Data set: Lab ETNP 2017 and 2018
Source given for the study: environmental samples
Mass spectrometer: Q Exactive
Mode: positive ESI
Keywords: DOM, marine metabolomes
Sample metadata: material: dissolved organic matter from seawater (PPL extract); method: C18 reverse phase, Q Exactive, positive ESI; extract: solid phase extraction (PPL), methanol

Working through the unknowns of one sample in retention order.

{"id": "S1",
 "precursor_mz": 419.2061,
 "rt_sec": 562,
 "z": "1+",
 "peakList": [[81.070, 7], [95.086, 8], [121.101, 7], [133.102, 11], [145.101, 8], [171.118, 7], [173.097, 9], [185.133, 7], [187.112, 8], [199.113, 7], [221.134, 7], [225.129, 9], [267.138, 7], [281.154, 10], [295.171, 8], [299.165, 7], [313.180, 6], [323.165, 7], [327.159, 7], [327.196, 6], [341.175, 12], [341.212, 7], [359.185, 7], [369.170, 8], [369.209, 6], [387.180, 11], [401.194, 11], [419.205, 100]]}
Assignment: Precursor loses CH4O to 387.180, C2H4O2 to 359.185. Ion formula probably C23H31O7+.

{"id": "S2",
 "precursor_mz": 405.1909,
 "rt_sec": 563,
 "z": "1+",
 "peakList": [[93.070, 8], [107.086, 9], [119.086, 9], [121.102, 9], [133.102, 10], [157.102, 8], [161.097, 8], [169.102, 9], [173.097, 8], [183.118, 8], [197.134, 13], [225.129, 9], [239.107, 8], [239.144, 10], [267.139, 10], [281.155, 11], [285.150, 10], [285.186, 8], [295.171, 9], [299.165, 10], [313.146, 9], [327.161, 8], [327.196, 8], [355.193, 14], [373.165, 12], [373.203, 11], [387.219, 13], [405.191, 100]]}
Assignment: Precursor loses CH4O to 373.165. Ion formula probably C22H29O7+.
Ranked candidates for C22H28O7 [M+H]+: C=C1CC23CC1(O)CCC2C12CCC(OC(C)=O)C(C)(C(=O)O1)C2C3C(=O)OC (0.05); COC(=O)C1CC(OC)C(=O)C2C1(C)CCC1C(=O)OC(c3ccoc3)CC12C (0.05); something else (0.90)

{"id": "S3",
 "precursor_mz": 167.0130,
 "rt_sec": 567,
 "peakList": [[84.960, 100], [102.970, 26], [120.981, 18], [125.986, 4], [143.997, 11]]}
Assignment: Reads as inorganic or metal-containing ion.

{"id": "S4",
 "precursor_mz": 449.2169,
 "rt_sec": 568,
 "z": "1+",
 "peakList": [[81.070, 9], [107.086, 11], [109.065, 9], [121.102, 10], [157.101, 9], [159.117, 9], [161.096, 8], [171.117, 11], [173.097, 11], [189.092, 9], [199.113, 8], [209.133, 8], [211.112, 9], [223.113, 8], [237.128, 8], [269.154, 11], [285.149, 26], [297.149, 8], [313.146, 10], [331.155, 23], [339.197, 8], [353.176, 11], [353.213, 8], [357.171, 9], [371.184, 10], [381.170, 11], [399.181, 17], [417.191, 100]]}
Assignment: Precursor loses CH4O to 417.191, C6H12O6 to 269.154. Fragments with one fitting formula: 171.117 C13H15+, 159.117 C12H15+, 157.101 C12H13+, 121.102 C9H13+, 109.065 C7H9O+, 107.086 C8H11+, 81.070 C6H9+. Candidate ion formulas, none certain: C24H33O8+ (92% of fragment height). The first would be C24H32O8 as [M+H]+.

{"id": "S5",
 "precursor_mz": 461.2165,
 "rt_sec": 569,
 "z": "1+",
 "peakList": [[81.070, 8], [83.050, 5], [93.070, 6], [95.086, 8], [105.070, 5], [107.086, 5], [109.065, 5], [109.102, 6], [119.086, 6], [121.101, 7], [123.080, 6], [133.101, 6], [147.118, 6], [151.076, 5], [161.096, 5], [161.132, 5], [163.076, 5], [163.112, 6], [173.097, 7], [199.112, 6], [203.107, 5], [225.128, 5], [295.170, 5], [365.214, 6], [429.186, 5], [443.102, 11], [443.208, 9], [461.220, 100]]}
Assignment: Ion formula probably C25H33O8+. This scan alone may not settle the call.

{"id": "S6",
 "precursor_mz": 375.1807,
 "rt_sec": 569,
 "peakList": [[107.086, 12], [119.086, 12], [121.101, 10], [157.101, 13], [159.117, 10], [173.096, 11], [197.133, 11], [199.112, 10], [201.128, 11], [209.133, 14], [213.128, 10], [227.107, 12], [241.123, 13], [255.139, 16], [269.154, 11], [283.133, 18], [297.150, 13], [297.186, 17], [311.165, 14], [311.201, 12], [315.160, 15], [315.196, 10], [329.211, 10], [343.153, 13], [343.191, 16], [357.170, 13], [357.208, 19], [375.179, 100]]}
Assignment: Precursor loses H2O to 357.170, C2H4O2 to 315.160, CH2O2 + H2O to 311.165, C6H10O5 to 213.128. The ion is C21H27O6+.

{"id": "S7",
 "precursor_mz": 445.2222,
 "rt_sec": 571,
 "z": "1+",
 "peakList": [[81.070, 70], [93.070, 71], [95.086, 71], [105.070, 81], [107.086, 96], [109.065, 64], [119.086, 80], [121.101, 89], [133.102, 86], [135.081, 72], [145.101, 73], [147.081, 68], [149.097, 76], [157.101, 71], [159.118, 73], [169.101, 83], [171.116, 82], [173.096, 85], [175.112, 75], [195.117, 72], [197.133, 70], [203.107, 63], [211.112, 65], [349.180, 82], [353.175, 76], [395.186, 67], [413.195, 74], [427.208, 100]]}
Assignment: Precursor loses CH4O to 413.195. Ion formula probably C25H33O7+.

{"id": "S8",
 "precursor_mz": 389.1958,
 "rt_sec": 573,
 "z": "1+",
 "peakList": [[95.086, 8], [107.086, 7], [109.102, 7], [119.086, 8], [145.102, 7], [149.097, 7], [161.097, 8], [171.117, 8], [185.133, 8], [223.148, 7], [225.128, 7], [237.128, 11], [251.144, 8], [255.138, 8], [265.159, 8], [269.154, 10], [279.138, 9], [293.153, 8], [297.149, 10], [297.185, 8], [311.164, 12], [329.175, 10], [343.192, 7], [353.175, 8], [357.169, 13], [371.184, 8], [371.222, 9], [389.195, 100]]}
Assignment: Precursor loses H2O to 371.184, CH4O to 357.169, 2 H2O to 353.175, C2H4O2 to 329.175. The ion is C22H29O6+.

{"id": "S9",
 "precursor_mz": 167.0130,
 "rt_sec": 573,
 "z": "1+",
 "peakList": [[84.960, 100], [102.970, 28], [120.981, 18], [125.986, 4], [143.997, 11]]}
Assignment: Reads as inorganic or metal-containing ion.

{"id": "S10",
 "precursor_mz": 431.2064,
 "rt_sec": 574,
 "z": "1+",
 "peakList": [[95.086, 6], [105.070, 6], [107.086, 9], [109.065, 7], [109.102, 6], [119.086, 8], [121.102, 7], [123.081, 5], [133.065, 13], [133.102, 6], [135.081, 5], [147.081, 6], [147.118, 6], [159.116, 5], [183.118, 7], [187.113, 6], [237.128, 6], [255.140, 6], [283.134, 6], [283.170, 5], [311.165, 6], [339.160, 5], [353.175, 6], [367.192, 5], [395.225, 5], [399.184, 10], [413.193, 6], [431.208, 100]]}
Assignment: Ion formula probably C24H31O7+.

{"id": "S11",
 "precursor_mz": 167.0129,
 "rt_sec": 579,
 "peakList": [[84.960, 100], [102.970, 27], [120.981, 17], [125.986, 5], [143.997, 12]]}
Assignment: Reads as inorganic or metal-containing ion.

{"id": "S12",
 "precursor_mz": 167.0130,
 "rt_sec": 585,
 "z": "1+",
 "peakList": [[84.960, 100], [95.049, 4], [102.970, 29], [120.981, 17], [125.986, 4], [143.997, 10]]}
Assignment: Reads as inorganic or metal-containing ion.

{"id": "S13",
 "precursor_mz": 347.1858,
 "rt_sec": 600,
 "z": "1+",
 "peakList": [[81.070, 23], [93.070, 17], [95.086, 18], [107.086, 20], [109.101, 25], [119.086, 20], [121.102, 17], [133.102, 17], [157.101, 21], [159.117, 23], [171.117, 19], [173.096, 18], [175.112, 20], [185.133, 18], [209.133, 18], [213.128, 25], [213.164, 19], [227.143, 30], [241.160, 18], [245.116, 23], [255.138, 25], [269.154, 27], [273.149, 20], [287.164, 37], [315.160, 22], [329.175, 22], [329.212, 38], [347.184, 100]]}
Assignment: Precursor loses H2O to 329.175, CH4O to 315.160, C2H4O2 to 287.164, C6H10O5 to 185.133. The ion is C20H27O5+.

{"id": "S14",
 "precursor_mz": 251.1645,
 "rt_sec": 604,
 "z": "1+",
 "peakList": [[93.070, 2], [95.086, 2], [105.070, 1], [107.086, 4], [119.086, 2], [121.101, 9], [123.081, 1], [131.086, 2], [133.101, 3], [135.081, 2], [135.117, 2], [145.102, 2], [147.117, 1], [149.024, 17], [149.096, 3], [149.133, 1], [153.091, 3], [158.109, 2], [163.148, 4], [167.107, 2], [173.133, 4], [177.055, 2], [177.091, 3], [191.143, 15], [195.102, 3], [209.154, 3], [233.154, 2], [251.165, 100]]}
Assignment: Precursor loses H2O to 233.154, C2H2O to 209.154, C4H8 to 195.102, C2H4O2 to 191.143. Likely formula C15H22O3 ([M+H]+, ion C15H23O3+).

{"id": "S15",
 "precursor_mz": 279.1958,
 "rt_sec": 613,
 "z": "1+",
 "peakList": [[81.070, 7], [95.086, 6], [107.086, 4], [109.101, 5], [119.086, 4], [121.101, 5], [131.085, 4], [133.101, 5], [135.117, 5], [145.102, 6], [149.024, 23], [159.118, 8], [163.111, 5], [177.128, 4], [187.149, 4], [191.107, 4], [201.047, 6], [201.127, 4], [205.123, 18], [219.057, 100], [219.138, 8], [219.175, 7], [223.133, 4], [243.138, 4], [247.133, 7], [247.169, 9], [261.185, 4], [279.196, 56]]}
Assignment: The ion is C17H27O3+.

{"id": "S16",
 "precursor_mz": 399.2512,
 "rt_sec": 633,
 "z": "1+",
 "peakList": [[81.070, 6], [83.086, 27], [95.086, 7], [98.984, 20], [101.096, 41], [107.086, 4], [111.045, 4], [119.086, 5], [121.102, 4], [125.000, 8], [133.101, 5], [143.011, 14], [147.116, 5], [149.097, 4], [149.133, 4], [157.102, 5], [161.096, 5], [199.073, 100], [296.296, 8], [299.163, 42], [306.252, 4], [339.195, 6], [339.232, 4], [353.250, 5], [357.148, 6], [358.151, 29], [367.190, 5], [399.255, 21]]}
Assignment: Likely Tri(butoxyethyl)phosphate, CCCCOCCOP(=O)(OCCOCCCC)OCCOCCCC (C18H39O7P, [M+H]+). Likely class: Organic phosphoric acids and derivatives.
Ranked candidates for C18H39O7P [M+H]+: Tri(butoxyethyl)phosphate, CCCCOCCOP(=O)(OCCOCCCC)OCCOCCCC (0.76); tris(6-hydroxyhexyl) phosphate, O=P(OCCCCCCO)(OCCCCCCO)OCCCCCCO (0.04); something else (0.20)

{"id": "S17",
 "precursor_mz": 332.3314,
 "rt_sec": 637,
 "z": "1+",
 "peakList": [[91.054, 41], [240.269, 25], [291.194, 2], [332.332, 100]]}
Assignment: Tentatively Benzyl-dimethyl-tetradecylammonium, CCCCCCCCCCCCCC[N+](C)(C)Cc1ccccc1 or a related isomer (C23H42N, [M]+). Likely class: Benzene and substituted derivatives.
Ranked candidates for C23H42N [M]+: Benzyl-dimethyl-tetradecylammonium, CCCCCCCCCCCCCC[N+](C)(C)Cc1ccccc1 (0.32); something else (0.68)

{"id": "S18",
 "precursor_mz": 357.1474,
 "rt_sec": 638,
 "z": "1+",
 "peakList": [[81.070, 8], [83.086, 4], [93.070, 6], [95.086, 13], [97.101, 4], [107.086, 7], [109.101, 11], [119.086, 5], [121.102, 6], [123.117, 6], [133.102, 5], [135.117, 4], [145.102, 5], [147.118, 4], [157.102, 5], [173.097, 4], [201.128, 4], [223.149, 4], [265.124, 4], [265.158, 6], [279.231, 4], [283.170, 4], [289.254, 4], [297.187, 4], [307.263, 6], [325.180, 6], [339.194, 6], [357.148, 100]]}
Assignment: Fragments with one fitting formula: 133.102 C10H13+, 123.117 C9H15+, 121.102 C9H13+, 109.101 C8H13+, 107.086 C8H11+, 95.086 C7H11+, 93.070 C7H9+, 81.070 C6H9+.

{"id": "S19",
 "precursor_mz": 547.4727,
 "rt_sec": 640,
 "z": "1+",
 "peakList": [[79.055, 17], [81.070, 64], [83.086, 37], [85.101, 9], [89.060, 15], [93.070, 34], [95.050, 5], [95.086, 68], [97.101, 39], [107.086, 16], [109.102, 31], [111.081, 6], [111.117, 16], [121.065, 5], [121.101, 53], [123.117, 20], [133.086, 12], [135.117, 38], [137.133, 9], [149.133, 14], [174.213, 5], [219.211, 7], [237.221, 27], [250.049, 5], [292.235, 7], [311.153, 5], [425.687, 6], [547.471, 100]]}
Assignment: Ion formula probably C35H63O4+.
